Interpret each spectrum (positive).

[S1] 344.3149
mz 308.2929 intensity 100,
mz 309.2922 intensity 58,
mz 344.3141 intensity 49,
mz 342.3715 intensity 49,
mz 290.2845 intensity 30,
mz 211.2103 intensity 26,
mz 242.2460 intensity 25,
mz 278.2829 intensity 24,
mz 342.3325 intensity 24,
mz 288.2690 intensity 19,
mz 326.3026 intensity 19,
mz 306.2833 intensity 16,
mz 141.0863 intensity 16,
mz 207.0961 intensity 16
Tentative composition C20H42NO3+. Observed at 334 s.

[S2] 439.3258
mz 437.1918 intensity 100,
mz 439.3274 intensity 44 (precursor),
mz 133.0862 intensity 36 (C6H13O3+),
mz 177.1114 intensity 25 (C8H17O4+),
mz 89.0598 intensity 25 (C4H9O2+),
mz 201.1857 intensity 20 (C12H25O2+),
mz 157.1588 intensity 20 (C10H21O+),
mz 245.2119 intensity 19 (C14H29O3+),
mz 395.2993 intensity 13 (C20H43O7+ (loss of C2H4O)),
mz 134.0917 intensity 10,
mz 437.1371 intensity 9,
mz 327.1981 intensity 8,
mz 355.1252 intensity 8,
mz 195.1480 intensity 8
Ion C22H47O8+, likely [M+H]+ of C22H46O8; structure open. A better scan would help confirm this. (p = 0.77). Observed at 326 s.
Ranked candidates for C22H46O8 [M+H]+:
  CCCCCCCCOCCOCCOCCOCCOCCOCCOCCO 0.19
  other 0.81

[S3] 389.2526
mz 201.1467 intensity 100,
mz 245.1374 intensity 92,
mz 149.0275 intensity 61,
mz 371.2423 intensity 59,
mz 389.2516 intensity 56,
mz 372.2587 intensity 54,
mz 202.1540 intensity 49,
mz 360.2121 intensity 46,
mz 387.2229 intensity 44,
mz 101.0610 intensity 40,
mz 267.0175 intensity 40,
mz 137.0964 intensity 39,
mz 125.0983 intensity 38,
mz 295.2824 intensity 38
Tentative composition C20H37O7+. A better scan would help confirm this. Much of the strong signal is not assigned to this ion. Observed at 343 s.

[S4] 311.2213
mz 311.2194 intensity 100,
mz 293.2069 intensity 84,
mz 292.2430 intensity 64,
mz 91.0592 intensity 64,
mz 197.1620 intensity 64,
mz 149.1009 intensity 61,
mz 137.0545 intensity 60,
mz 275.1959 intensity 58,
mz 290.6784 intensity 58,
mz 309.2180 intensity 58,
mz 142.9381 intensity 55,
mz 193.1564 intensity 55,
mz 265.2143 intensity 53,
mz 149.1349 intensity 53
Tentative composition C18H31O4+. A better scan would help confirm this. Much of the strong signal is not assigned to this ion. Observed at 334 s.

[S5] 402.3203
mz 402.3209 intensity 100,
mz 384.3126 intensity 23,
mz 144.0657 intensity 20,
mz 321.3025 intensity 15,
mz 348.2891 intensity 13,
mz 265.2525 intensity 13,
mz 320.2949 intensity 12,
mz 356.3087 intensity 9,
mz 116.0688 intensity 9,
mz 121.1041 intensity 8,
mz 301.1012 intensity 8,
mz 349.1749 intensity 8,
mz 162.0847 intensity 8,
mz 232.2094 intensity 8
Tentative composition C22H44NO5+. A better scan would help confirm this. Observed at 354 s.

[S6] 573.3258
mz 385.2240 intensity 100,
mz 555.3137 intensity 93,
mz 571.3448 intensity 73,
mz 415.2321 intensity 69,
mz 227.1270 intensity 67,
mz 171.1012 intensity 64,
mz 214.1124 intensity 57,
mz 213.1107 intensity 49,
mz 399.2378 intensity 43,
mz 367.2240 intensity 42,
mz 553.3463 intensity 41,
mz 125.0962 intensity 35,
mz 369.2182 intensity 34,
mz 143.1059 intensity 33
Losses from the precursor: H2O to 555.3137. Observed at 338 s.

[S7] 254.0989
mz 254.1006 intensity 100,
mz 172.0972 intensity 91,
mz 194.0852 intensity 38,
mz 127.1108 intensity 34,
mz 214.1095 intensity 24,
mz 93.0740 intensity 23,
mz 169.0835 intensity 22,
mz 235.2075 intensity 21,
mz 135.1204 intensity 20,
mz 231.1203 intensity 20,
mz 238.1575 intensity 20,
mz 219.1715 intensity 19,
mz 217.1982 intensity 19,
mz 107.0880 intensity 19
No confident match or formula. Observed at 346 s.

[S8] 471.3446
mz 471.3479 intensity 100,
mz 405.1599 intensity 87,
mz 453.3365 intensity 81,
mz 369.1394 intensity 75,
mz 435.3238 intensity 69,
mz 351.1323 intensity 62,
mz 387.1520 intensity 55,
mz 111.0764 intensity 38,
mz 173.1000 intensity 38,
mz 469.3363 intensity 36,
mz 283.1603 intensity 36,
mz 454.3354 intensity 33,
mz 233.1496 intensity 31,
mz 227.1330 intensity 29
Tentative composition C30H47O4+. A better scan would help confirm this. Much of the strong signal is not assigned to this ion. Observed at 347 s.

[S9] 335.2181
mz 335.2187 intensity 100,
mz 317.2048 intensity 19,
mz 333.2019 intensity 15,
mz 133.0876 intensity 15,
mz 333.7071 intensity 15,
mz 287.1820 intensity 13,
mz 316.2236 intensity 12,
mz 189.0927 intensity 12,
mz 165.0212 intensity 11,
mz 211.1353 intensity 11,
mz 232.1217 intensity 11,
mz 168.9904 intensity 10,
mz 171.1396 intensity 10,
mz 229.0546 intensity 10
Tentative composition C18H32NaO4+. A better scan would help confirm this. Observed at 337 s.

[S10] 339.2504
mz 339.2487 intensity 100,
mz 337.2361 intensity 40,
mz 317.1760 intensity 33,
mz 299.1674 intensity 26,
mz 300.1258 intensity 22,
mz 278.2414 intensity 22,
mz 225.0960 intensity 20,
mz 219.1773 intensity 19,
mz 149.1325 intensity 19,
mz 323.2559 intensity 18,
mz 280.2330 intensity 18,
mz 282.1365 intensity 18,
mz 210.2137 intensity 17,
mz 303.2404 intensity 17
Tentative composition C18H36NaO4+. A better scan would help confirm this. Much of the strong signal is not assigned to this ion. Observed at 344 s.

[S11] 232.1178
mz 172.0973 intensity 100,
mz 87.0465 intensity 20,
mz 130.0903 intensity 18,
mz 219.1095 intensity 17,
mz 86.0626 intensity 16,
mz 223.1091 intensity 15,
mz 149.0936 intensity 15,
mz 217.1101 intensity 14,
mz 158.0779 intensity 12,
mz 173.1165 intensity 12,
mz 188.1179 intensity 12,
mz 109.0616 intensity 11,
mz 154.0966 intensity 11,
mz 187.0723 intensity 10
Tentative composition C10H18NO5+. A better scan would help confirm this. Observed at 334 s.

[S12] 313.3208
mz 313.3212 intensity 100 (precursor),
mz 268.2642 intensity 91 (C17H34NO+ (loss of C2H7N)),
mz 269.2668 intensity 28,
mz 277.2258 intensity 8,
mz 155.1079 intensity 8,
mz 83.0863 intensity 6 (C6H11+),
mz 279.2278 intensity 6,
mz 161.0737 intensity 5,
mz 220.1023 intensity 5,
mz 171.1004 intensity 5,
mz 261.2038 intensity 5,
mz 209.1236 intensity 4,
mz 257.1024 intensity 4,
mz 282.1730 intensity 4
Tentative composition C19H41N2O+. A better scan would help confirm this. (p = 0.69). Observed at 329 s.

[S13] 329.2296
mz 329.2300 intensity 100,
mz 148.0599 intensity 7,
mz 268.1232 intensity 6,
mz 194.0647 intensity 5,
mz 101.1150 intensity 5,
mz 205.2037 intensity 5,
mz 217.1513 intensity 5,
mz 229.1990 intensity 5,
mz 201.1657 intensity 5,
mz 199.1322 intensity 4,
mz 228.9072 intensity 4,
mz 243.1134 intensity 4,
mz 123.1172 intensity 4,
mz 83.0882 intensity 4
Tentative composition C16H34NaO5+. Another ion of the same compound would help confirm this. Observed at 324 s.

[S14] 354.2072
mz 313.1812 intensity 100 (C20H25O3+ (loss of C2H3N)),
mz 331.1918 intensity 36,
mz 295.1734 intensity 16,
mz 332.2056 intensity 12,
mz 314.1837 intensity 12,
mz 315.1773 intensity 10,
mz 91.0563 intensity 9,
mz 294.2473 intensity 6,
mz 97.0643 intensity 6 (C6H9O+),
mz 166.0878 intensity 5,
mz 212.1706 intensity 5,
mz 135.1273 intensity 5,
mz 269.1332 intensity 5 (C21H17+ (loss of CH11NO3)),
mz 279.1757 intensity 5 (C20H23O+ (loss of C2H5NO2))
Tentative composition C22H28NO3+. (p = 0.80). Observed at 348 s.

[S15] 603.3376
mz 415.2319 intensity 100 (C21H35O8+),
mz 227.1285 intensity 64 (C12H19O4+),
mz 585.3268 intensity 52 (C30H49O11+ (loss of H2O)),
mz 567.3135 intensity 52 (C30H47O10+ (loss of 2 H2O)),
mz 171.0988 intensity 51,
mz 397.2249 intensity 42,
mz 416.2313 intensity 42,
mz 601.3611 intensity 35,
mz 245.1378 intensity 31 (C12H21O5+),
mz 125.0966 intensity 28 (C8H13O+),
mz 417.2405 intensity 25,
mz 568.3113 intensity 24,
mz 425.3433 intensity 21,
mz 586.3257 intensity 20
Tentative composition C30H51O12+. Observed at 330 s.

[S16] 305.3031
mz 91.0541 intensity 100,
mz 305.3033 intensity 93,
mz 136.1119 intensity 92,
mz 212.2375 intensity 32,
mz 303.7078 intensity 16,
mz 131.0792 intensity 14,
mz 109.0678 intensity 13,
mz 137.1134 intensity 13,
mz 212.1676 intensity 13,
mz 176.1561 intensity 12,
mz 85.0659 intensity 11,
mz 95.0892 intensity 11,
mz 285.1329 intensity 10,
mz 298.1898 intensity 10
Tentative composition C21H38N+. What was isolated is the M+1 isotope of that ion. (p = 0.78). Observed at 341 s.

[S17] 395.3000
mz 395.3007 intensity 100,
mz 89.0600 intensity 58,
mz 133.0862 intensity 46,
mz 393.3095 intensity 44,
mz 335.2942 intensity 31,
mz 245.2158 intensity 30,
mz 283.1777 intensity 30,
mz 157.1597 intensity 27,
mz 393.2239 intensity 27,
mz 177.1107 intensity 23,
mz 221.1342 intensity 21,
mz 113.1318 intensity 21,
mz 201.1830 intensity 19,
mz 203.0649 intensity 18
Tentative composition C20H43O7+. A better scan would help confirm this. Much of the strong signal is not assigned to this ion. Observed at 326 s.

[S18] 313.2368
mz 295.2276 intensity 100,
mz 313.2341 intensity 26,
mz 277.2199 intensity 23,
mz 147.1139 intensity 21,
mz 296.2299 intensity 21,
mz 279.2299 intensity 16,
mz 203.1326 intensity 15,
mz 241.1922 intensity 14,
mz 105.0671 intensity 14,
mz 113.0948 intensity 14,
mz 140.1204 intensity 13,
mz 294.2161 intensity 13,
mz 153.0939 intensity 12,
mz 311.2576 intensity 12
Tentative composition C18H33O4+. Observed at 345 s.

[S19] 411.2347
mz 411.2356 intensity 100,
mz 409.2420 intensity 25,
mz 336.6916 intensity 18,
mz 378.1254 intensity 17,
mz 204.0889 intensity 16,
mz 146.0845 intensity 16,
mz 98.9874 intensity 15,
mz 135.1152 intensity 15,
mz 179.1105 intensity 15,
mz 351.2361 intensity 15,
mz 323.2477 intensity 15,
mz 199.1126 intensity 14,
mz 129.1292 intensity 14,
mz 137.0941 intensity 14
Tentative composition C20H36NaO7+. Another ion of the same compound would help confirm this. Observed at 347 s.

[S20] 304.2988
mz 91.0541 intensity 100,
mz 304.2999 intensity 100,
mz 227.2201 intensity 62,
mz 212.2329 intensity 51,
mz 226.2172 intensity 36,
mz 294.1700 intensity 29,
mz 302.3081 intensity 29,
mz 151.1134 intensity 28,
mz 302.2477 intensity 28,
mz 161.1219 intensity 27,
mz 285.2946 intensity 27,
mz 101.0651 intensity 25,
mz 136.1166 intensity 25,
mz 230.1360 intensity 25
Composition C21H38N+; not identified further. A better scan would help confirm this. Much of the strong signal is not assigned to this ion. Observed at 347 s.

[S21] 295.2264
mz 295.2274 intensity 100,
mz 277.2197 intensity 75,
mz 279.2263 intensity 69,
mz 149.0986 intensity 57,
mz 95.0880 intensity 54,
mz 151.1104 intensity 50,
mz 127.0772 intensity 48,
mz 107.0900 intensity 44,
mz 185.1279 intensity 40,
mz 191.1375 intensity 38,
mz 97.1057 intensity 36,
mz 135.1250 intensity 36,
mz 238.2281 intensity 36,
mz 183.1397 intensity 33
Tentative composition C18H31O3+. Much of the strong signal is not assigned to this ion. Observed at 346 s.

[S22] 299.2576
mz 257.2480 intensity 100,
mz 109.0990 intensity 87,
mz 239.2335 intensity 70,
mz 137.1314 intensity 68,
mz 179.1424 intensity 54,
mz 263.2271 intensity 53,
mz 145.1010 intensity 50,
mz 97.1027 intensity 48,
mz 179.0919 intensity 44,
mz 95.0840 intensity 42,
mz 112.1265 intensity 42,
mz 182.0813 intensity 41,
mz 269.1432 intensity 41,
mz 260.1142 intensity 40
Tentative composition C18H35O3+. Much of the strong signal is not assigned to this ion. Observed at 351 s.

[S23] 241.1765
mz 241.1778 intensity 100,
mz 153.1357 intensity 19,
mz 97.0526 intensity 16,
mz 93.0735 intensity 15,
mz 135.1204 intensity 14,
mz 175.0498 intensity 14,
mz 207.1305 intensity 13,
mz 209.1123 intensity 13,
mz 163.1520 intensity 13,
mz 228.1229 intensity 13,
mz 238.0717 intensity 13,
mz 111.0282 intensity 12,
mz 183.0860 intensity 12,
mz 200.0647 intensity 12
Tentative composition C12H26NaO3+. A better scan would help confirm this. Much of the strong signal is not assigned to this ion. Observed at 338 s.

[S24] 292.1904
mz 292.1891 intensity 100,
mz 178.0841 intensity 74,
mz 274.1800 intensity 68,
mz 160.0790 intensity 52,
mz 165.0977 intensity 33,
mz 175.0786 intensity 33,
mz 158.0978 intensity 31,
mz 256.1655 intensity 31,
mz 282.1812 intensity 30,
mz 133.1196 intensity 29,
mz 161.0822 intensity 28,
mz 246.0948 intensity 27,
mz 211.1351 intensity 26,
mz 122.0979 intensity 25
Ion C17H26NO3+, likely [M+H]+ of C17H25NO3; structure open. Much of the strong signal is not assigned to this ion. Observed at 342 s.

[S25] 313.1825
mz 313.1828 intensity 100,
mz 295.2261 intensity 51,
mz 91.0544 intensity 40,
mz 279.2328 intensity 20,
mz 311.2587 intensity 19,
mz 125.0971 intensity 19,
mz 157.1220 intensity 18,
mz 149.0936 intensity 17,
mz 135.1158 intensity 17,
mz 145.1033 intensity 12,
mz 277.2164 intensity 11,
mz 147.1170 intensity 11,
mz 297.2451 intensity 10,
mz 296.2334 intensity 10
By mass alone: 147.1170 C11H15+, 125.0971 C8H13O+, 91.0544 C7H7+. Observed at 349 s.

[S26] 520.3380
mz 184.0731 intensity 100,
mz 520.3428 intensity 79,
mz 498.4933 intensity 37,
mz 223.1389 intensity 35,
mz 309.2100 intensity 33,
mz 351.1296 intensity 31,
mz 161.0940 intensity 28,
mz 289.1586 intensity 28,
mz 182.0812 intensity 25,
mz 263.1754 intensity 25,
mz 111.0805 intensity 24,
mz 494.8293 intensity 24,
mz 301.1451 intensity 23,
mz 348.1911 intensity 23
Composition C26H51NO7P+; not identified further. A better scan would help confirm this. Observed at 349 s.

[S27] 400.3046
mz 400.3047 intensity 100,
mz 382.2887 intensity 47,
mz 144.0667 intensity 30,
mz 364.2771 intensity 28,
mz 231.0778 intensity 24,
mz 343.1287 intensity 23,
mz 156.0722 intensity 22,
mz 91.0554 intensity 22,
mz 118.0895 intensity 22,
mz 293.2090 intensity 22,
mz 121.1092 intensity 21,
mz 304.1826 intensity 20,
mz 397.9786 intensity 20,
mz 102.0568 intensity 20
Tentative composition C22H42NO5+. A better scan would help confirm this. Much of the strong signal is not assigned to this ion. Observed at 341 s.

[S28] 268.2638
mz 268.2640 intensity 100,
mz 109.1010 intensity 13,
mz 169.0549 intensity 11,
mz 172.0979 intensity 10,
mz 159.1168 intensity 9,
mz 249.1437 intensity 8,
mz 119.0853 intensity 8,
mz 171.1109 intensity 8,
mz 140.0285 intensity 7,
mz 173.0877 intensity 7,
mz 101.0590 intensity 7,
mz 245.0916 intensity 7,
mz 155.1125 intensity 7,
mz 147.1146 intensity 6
Tentative composition C17H34NO+. Observed at 327 s.

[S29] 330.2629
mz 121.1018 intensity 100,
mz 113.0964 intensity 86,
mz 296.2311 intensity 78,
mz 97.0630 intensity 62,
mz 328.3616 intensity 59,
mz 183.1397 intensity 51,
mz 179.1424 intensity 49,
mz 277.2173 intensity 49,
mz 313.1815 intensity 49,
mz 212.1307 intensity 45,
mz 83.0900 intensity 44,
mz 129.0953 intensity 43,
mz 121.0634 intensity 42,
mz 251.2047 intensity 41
Tentative composition C18H36NO4+. Much of the strong signal is not assigned to this ion. Observed at 347 s.

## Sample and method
Organism: Homo sapiens
Instrument: maXis
Preparation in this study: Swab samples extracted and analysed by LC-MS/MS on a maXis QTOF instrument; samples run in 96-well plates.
Run details: material: skin of right hand
Dataset: Amazon skin and environmental samples
MassIVE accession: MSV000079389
